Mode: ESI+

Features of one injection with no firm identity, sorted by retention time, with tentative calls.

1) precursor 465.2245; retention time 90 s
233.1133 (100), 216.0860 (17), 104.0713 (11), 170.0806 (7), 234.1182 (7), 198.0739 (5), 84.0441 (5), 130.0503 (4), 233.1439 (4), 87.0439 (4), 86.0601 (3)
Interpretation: Likely formula C9H16N2O5 ([2M+H]+, ion C18H33N4O10+). Another ion of the same compound would help confirm this. Estimated probability 0.78.
Annotated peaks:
- 233.1133 C9H17N2O5+
- 216.0860 C9H14NO5+
- 170.0806 C8H12NO3+
- 130.0503 C5H8NO3+
- 104.0713 C4H10NO2+
- 87.0439 C4H7O2+
- 84.0441 C4H6NO+

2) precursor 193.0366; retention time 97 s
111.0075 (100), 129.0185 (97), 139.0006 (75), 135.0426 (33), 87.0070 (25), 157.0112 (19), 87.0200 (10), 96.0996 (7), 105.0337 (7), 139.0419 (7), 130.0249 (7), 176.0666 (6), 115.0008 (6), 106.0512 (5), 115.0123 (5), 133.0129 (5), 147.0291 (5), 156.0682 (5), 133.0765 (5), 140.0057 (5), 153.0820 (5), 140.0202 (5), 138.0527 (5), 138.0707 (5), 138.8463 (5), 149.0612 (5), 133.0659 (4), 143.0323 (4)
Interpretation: [M+H]+ of C6H8O7; best candidate, uncertain: Citric acid, O=C(O)CC(O)(CC(=O)O)C(=O)O. A better scan would help confirm this. Estimated probability 0.53.
Annotated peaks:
- 147.0291 C5H7O5+ (CH2O2 lost)
- 133.0129 C4H5O5+ (C2H4O2 lost)
- 129.0185 C5H5O4+ (CH2O2 + H2O lost)
- 115.0008 C4H3O4+ (C2H6O3 lost)
- 111.0075 C5H3O3+ (CH6O4 lost)
- 87.0070 C3H3O3+ (C3H6O4 lost)
Candidates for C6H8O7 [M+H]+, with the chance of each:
- 0.53 Citric acid, O=C(O)CC(O)(CC(=O)O)C(=O)O
- 0.47 none of these

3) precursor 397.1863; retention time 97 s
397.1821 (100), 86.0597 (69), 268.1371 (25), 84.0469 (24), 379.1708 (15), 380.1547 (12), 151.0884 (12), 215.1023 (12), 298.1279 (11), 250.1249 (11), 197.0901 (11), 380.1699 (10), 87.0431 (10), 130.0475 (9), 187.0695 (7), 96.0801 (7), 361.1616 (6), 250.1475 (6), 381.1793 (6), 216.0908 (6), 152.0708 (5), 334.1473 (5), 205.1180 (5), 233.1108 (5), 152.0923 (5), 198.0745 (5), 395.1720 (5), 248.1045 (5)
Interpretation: Tentative composition C16H25N6O6+. Estimated probability 0.58.
Annotated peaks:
- 397.1821 precursor
- 380.1547 C16H22N5O6+ (NH3 lost)
- 379.1708 C16H23N6O5+ (H2O lost)
- 361.1616 C16H21N6O4+ (2 H2O lost)
- 334.1473 C15H20N5O4+ (CH5NO2 lost)
- 248.1045 C12H14N3O3+ (C4H11N3O3 lost)
- 233.1108 C9H17N2O5+ (C7H8N4O lost)
- 152.0708 C8H10NO2+
- 151.0884 C8H11N2O+
- 96.0801 C6H10N+
- 87.0431 C4H7O2+
- 86.0597 C4H8NO+
Candidates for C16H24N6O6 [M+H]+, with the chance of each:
- 0.11 NC(=O)C(Cc1cnc[nH]1)NC(=O)C1CC(O)CN1C(=O)CCC(N)C(=O)O (in silico)
- 0.89 none of these

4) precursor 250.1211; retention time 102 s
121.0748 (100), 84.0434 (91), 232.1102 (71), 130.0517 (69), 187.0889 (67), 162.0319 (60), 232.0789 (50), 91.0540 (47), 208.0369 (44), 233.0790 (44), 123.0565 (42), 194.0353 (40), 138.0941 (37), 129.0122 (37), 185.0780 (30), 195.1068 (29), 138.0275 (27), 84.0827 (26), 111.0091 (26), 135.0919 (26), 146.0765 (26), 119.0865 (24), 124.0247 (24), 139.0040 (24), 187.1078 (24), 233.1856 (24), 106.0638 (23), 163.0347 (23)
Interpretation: Tentative composition C12H16N3O3+. A better scan would help confirm this. Estimated probability 0.77.
Annotated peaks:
- 232.1102 C12H14N3O2+ (H2O lost)
- 187.0889 C11H11N2O+ (CH5NO2 lost)
- 135.0919 C8H11N2+ (C4H5NO3 lost)
- 130.0517 C5H8NO3+ (C7H8N2 lost)
- 123.0565 C6H7N2O+ (C6H9NO2 lost)
- 121.0748 C7H9N2+ (C5H7NO3 lost)
- 119.0865 C9H11+ (C3H5N3O3 lost)
- 111.0091 C5H3O3+ (C7H13N3 lost)
- 106.0638 C7H8N+ (C5H8N2O3 lost)
- 91.0540 C7H7+ (C5H9N3O3 lost)
- 84.0827 C5H10N+ (C7H6N2O3 lost)
- 84.0434 C4H6NO+ (C8H10N2O2 lost)
Candidates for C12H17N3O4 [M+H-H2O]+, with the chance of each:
- 0.24 Agaritine, NC(CCC(=O)NNc1ccc(CO)cc1)C(=O)O
- 0.76 none of these

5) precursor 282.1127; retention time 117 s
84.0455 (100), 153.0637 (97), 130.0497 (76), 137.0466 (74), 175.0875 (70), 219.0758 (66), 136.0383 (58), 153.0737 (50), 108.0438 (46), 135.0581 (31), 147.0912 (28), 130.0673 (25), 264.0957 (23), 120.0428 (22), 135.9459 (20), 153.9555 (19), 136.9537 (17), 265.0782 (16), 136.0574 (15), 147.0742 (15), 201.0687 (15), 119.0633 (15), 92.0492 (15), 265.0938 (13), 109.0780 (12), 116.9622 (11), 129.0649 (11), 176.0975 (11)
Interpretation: By mass alone: 109.0780 C6H9N2+, 84.0455 C4H6NO+. Commonly read as 84.0455 (glutamate or glutamine fragment), though other structures fit. No formula scored well. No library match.

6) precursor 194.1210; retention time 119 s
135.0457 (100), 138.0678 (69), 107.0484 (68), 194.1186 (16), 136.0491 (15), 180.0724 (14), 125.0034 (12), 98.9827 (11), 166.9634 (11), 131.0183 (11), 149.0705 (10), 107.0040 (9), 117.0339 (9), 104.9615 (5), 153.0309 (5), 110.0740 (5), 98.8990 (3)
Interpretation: Tentative composition C11H16NO2+. A better scan would help confirm this. Estimated probability 0.89.
Annotated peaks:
- 194.1186 precursor
- 135.0457 C8H7O2+ (C3H9N lost)
- 117.0339 C8H5O+ (C3H11NO lost)
- 107.0484 C7H7O+ (C4H9NO lost)

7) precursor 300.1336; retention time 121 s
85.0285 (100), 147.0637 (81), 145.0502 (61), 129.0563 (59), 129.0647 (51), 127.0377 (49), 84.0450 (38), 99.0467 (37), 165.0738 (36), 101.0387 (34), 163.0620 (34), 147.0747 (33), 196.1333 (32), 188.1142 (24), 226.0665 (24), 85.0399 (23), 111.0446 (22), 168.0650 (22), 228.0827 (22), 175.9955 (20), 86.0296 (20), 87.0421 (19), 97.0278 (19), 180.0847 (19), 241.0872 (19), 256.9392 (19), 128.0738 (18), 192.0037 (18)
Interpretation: By mass alone: 147.0747 C5H11N2O3+, 85.0399 C3H5N2O+, 84.0450 C4H6NO+. Commonly read as 84.0450 (glutamate or glutamine fragment), though other structures fit. No formula scored well. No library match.

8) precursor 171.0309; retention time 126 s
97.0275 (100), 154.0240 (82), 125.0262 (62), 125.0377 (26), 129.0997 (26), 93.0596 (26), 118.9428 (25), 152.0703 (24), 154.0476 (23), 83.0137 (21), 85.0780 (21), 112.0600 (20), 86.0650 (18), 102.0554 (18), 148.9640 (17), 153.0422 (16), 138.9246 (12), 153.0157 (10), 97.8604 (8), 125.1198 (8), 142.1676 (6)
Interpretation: Tentative composition C7H7O5+. Much of the strong signal is not assigned to this ion.

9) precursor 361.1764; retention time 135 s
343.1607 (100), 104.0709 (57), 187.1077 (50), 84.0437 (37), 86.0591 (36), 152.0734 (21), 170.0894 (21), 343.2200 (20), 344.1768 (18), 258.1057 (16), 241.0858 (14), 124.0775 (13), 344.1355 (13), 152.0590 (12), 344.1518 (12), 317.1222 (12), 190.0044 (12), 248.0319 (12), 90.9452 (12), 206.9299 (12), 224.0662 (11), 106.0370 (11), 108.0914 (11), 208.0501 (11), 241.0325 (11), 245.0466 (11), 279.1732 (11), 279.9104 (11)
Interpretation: Losses from the precursor: H2O to 343.1607. By mass alone: 124.0775 C7H10NO+, 104.0709 C4H10NO2+, 86.0591 C4H8NO+. No formula scored well. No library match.

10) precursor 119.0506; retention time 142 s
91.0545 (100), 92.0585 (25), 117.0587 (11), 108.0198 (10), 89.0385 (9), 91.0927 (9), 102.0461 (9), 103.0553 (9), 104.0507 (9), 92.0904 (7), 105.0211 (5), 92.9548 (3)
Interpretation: Likely formula C8H6O ([M+H]+, ion C8H7O+). A better scan would help confirm this. Estimated probability 0.80.
Annotated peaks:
- 91.0545 C7H7+ (CO lost)
- 89.0385 C7H5+ (CH2O lost)
Candidates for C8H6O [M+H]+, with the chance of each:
- 0.27 Benzofuran, c1ccc2occc2c1
- 0.73 none of these

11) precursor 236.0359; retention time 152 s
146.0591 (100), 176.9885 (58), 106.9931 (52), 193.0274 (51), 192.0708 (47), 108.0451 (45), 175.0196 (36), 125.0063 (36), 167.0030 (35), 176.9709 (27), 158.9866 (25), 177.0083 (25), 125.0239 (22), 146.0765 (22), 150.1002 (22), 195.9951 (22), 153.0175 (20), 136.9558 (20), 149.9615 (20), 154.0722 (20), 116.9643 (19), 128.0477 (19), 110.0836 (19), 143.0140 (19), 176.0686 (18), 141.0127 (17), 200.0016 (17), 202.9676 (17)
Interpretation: Losses from the precursor: HNCO to 193.0274, C5H7NO3 to 106.9931. No formula scored well. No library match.

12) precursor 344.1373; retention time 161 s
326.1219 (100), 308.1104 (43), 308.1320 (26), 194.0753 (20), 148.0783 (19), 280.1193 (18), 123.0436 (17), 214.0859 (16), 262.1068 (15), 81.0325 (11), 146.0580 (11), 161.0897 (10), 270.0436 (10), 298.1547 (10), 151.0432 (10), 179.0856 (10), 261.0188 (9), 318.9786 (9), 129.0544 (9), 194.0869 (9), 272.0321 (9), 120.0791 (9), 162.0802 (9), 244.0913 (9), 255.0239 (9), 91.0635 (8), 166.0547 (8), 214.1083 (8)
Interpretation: Losses from the precursor: H2O to 326.1219, CH2O2 + H2O to 280.1193. No formula scored well. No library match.

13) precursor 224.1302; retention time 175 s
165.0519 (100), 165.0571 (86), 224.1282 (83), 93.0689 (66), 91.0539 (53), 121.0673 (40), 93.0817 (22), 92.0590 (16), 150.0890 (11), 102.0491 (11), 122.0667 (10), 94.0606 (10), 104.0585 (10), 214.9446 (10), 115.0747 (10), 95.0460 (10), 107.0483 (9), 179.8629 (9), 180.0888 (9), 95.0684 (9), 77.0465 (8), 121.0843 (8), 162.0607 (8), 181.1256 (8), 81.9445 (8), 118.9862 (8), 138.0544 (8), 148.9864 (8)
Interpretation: Ion formula C12H18NO3+; adduct and structure open. Much of the strong signal is not assigned to this ion.

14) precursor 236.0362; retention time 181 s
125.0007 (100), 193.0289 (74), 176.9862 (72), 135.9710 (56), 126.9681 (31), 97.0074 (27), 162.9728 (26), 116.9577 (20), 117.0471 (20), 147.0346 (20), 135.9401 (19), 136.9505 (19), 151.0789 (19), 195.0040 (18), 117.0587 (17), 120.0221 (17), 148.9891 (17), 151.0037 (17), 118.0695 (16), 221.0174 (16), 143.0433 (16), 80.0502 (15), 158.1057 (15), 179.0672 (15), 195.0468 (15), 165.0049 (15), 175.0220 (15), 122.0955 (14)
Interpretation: Losses from the precursor: HNCO to 193.0289. By mass alone: 80.0502 C5H6N+. No formula scored well. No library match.

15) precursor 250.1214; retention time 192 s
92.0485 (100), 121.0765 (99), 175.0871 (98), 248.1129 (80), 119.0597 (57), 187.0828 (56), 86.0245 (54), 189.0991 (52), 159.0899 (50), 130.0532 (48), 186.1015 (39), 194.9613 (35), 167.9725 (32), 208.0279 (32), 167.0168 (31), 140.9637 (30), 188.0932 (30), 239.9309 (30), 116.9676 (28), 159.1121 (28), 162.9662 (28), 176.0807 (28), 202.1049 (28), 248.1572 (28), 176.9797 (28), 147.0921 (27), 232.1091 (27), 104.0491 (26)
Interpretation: Tentative composition C12H16N3O3+. Much of the strong signal is not assigned to this ion.

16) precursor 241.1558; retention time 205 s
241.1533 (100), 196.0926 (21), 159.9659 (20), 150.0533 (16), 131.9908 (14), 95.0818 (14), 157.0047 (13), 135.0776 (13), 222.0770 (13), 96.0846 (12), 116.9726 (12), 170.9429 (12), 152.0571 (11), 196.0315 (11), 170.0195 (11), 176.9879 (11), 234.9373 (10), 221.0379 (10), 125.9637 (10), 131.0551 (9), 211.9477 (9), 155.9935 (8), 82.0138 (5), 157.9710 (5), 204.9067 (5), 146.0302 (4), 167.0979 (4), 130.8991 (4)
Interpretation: Tentative composition C12H21N2O3+. Another ion of the same compound would help confirm this. Much of the strong signal is not assigned to this ion.

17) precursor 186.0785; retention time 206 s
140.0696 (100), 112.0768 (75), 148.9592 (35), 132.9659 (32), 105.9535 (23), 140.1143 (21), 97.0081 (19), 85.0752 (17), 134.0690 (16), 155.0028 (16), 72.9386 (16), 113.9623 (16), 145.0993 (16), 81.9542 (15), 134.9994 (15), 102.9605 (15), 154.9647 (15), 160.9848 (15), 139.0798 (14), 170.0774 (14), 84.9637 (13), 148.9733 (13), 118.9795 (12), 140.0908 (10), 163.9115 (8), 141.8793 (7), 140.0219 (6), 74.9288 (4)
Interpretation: Tentative composition C8H12NO4+. Much of the strong signal is not assigned to this ion.

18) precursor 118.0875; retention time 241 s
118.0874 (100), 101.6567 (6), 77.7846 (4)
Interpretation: Tentative composition C5H12NO2+. A better scan would help confirm this.

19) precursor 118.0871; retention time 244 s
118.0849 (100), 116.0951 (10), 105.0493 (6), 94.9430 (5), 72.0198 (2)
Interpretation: Tentative composition C5H12NO2+.
